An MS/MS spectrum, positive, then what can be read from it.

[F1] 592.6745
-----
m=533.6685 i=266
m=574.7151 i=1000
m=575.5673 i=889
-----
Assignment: Tentative composition C41H86N+. Retention time: 79.9 min.

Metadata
Species: Homo sapiens
MS platform: LTQ Orbitrap Velos
Material: primary human airway epithelial cells
Time: 24 h
Treatment: mock infection
Method: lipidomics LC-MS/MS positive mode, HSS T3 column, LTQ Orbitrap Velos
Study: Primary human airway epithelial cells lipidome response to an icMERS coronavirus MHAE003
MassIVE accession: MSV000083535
